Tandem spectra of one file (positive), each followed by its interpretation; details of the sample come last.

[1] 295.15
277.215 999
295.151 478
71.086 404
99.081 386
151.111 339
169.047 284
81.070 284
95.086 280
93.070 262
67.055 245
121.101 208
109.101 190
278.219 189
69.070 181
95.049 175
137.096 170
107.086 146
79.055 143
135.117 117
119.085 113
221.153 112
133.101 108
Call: Small ions: 135.117 C10H15+, 133.101 C10H13+, 121.101 C9H13+, 119.085 C9H11+, 109.101 C8H13+, 107.086 C8H11+, 99.081 C6H11O+, 95.086 C7H11+, 95.049 C6H7O+, 93.070 C7H9+, 81.070 C6H9+, 79.055 C6H7+, 71.086 C5H11+, 69.070 C5H9+, 67.055 C5H7+. Formula: undetermined. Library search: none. RT 13.6 min.

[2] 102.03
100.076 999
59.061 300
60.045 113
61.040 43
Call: Formula: undetermined. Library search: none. RT 13.6 min.

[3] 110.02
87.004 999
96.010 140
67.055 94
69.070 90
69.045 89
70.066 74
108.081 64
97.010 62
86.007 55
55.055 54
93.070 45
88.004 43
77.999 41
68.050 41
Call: Formula: undetermined. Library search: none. RT 13.6 min.

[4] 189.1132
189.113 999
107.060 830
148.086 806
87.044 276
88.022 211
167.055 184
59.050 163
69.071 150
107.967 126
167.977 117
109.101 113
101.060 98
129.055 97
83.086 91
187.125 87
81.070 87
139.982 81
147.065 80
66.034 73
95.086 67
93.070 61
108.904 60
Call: Small ions: 109.101 C8H13+, 107.060 C6H7N2+, 101.060 C5H9O2+, 95.086 C7H11+, 87.044 C4H7O2+, 83.086 C6H11+, 81.070 C6H9+, 69.071 C5H9+, 66.034 C4H4N+, 59.050 C3H7O+. Formula: undetermined. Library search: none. RT 13.7 min.

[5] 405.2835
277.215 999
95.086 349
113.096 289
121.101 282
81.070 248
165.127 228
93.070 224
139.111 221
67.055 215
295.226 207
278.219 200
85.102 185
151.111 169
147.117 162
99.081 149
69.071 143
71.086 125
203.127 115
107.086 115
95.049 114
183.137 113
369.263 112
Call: Small ions: 147.117 C11H15+, 121.101 C9H13+, 113.096 C7H13O+, 107.086 C8H11+, 99.081 C6H11O+, 95.086 C7H11+, 95.049 C6H7O+, 93.070 C7H9+, 85.102 C6H13+, 81.070 C6H9+, 71.086 C5H11+, 69.071 C5H9+, 67.055 C5H7+. Formula: undetermined. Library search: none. RT 13.7 min.

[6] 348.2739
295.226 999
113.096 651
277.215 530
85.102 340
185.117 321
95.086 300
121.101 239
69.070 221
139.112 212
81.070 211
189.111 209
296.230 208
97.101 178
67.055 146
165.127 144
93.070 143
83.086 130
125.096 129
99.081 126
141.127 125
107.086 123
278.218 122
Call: Small ions: 121.101 C9H13+, 113.096 C7H13O+, 107.086 C8H11+, 99.081 C6H11O+, 97.101 C7H13+, 95.086 C7H11+, 93.070 C7H9+, 85.102 C6H13+, 83.086 C6H11+, 81.070 C6H9+, 69.070 C5H9+, 67.055 C5H7+. Formula: undetermined. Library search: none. RT 13.7 min.

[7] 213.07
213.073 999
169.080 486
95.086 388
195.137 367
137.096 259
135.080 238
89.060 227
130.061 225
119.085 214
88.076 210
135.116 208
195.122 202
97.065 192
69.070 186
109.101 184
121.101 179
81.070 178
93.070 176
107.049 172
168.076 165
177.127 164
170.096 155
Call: Small ions: 119.085 C9H11+, 109.101 C8H13+, 107.049 C7H7O+, 97.065 C6H9O+, 95.086 C7H11+, 93.070 C7H9+, 88.076 C4H10NO+, 81.070 C6H9+, 69.070 C5H9+. Formula: undetermined. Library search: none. RT 13.7 min.

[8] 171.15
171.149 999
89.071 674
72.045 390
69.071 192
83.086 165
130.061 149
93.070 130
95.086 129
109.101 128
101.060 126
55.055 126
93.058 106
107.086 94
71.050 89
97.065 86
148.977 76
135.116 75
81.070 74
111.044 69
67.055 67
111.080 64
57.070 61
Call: Small ions: 111.080 C7H11O+, 109.101 C8H13+, 97.065 C6H9O+, 95.086 C7H11+, 89.071 C3H9N2O+, 83.086 C6H11+, 81.070 C6H9+, 72.045 C3H6NO+, 71.050 C4H7O+, 69.071 C5H9+, 67.055 C5H7+, 57.070 C4H9+, 55.055 C4H7+. Formula: undetermined. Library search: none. RT 13.7 min.

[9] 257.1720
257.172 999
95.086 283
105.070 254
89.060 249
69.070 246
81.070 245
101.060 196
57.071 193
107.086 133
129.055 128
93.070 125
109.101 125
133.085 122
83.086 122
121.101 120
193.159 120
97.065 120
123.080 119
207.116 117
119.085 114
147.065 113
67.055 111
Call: Small ions: 89.060 C4H9O2+, 57.071 C4H9+. Often a marker: 89.060 (polyethylene glycol unit); isomers are possible. Formula: undetermined. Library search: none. RT 13.7 min.

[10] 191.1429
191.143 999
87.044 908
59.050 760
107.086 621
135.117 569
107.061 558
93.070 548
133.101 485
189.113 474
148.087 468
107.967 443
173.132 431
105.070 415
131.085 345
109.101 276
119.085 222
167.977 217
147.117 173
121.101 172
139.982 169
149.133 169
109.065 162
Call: Small ions: 149.133 C11H17+, 147.117 C11H15+, 135.117 C10H15+, 133.101 C10H13+, 131.085 C10H11+, 121.101 C9H13+, 119.085 C9H11+, 109.101 C8H13+, 109.065 C7H9O+, 107.086 C8H11+, 105.070 C8H9+, 93.070 C7H9+, 59.050 C3H7O+. Formula: undetermined. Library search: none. RT 13.8 min.

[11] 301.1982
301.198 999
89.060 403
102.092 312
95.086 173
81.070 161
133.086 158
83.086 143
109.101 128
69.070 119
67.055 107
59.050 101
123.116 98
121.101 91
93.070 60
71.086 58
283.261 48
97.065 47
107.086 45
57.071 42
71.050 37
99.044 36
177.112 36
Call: Small ions: 121.101 C9H13+, 109.101 C8H13+, 107.086 C8H11+, 102.092 C5H12NO+, 99.044 C5H7O2+, 97.065 C6H9O+, 95.086 C7H11+, 93.070 C7H9+, 89.060 C4H9O2+, 83.086 C6H11+, 81.070 C6H9+, 71.086 C5H11+, 71.050 C4H7O+, 69.070 C5H9+, 67.055 C5H7+, 59.050 C3H7O+, 57.071 C4H9+. Often a marker: 89.060 (polyethylene glycol unit); isomers are possible. Formula: undetermined. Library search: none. RT 13.8 min.

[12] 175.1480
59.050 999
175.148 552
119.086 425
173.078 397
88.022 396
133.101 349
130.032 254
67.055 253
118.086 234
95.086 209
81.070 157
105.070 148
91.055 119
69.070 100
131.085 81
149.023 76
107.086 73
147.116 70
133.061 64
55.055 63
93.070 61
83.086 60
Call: Small ions: 133.101 C10H13+, 131.085 C10H11+, 119.086 C9H11+, 107.086 C8H11+, 105.070 C8H9+, 95.086 C7H11+, 93.070 C7H9+, 91.055 C7H7+, 83.086 C6H11+, 81.070 C6H9+, 69.070 C5H9+, 67.055 C5H7+, 55.055 C4H7+. Formula: undetermined. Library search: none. RT 13.8 min.

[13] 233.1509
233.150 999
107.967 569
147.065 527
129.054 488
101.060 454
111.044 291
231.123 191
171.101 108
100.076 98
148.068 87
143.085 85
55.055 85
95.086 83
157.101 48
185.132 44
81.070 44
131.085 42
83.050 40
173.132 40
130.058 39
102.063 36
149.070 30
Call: Small ions: 111.044 C6H7O2+, 101.060 C5H9O2+, 100.076 C5H10NO+, 95.086 C7H11+, 83.050 C5H7O+, 81.070 C6H9+, 55.055 C4H7+. Formula: undetermined. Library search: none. RT 13.8 min.

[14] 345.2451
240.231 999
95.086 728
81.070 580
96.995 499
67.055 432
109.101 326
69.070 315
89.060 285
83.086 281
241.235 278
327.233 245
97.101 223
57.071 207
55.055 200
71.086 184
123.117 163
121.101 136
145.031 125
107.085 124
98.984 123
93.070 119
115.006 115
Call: Small ions: 123.117 C9H15+, 121.101 C9H13+, 109.101 C8H13+, 107.085 C8H11+, 97.101 C7H13+, 95.086 C7H11+, 93.070 C7H9+, 89.060 C4H9O2+, 83.086 C6H11+, 81.070 C6H9+, 71.086 C5H11+, 69.070 C5H9+, 67.055 C5H7+, 57.071 C4H9+, 55.055 C4H7+. Often a marker: 89.060 (polyethylene glycol unit); isomers are possible. Formula: undetermined. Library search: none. RT 13.9 min.

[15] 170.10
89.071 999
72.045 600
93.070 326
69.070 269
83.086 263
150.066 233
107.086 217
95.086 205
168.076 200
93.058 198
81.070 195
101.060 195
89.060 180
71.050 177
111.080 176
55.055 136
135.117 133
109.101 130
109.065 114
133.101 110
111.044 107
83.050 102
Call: Small ions: 109.101 C8H13+, 107.086 C8H11+, 95.086 C7H11+, 93.070 C7H9+, 89.071 C3H9N2O+, 83.086 C6H11+, 81.070 C6H9+, 69.070 C5H9+, 55.055 C4H7+. Formula: undetermined. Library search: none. RT 13.9 min.

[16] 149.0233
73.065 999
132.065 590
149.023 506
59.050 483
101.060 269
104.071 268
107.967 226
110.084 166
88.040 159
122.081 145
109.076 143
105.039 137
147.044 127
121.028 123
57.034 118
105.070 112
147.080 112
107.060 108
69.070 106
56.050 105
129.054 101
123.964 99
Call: Small ions: 88.040 C3H6NO2+, 57.034 C3H5O+. Formula: undetermined. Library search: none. RT 14.0 min.

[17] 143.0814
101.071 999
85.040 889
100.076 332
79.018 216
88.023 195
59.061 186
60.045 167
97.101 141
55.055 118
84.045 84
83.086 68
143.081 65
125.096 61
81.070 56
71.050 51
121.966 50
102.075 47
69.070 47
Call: Small ions: 101.071 C4H9N2O+, 100.076 C5H10NO+, 85.040 C3H5N2O+, 84.045 C4H6NO+, 71.050 C4H7O+, 60.045 C2H6NO+, 59.061 C2H7N2+, 55.055 C4H7+. Formula: undetermined. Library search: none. RT 14.0 min.

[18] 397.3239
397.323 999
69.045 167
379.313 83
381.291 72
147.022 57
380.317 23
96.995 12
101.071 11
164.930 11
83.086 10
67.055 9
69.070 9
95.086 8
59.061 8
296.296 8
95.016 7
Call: Small ions: 101.071 C4H9N2O+, 95.086 C7H11+, 83.086 C6H11+, 69.070 C5H9+, 69.045 C3H5N2+, 67.055 C5H7+. Formula: undetermined. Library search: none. RT 14.0 min.

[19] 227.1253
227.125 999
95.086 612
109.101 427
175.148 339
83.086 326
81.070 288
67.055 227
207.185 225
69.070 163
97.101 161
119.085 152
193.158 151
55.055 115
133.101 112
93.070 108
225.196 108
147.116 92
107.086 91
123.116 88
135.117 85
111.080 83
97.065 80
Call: Small ions: 97.101 C7H13+, 83.086 C6H11+, 69.070 C5H9+, 55.055 C4H7+. Formula: undetermined. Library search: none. RT 14.0 min.

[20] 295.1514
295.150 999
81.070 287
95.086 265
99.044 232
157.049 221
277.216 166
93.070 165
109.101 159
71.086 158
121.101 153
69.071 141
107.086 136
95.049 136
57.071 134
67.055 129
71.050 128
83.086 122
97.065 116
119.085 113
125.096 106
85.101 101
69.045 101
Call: Small ions: 121.101 C9H13+, 119.085 C9H11+, 109.101 C8H13+, 107.086 C8H11+, 99.044 C5H7O2+, 97.065 C6H9O+, 95.086 C7H11+, 95.049 C6H7O+, 93.070 C7H9+, 85.101 C6H13+, 83.086 C6H11+, 81.070 C6H9+, 71.086 C5H11+, 71.050 C4H7O+, 69.071 C5H9+, 69.045 C3H5N2+, 67.055 C5H7+, 57.071 C4H9+. Formula: undetermined. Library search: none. RT 14.0 min.

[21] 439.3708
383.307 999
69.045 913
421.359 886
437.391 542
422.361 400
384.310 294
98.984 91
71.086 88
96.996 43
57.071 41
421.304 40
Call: Small ions: 71.086 C5H11+, 69.045 C3H5N2+. Formula: undetermined. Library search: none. RT 14.0 min.

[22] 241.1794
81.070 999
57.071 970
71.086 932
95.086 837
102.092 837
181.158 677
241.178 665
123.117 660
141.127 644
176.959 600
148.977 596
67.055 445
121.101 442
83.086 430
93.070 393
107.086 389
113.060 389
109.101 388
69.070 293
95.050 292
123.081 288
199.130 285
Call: Small ions: 123.117 C9H15+, 123.081 C8H11O+, 121.101 C9H13+, 113.060 C6H9O2+, 109.101 C8H13+, 107.086 C8H11+, 95.086 C7H11+, 95.050 C6H7O+, 93.070 C7H9+, 83.086 C6H11+, 81.070 C6H9+, 71.086 C5H11+, 69.070 C5H9+, 67.055 C5H7+, 57.071 C4H9+. Formula: undetermined. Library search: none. RT 14.0 min.

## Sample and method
Organism or sample type: Streptomyces griseoflavus
Mass spectrometer: Q Exactive
Preparation in this study: LC-purified hormaomycin analysed on a Q Exactive mass spectrometer.
Strain: W384
Run type: standard
Material: hormaomycin (LC purified)
Method: Q Exactive
Project: hormaomycin (Streptomyces griseoflavus W384)
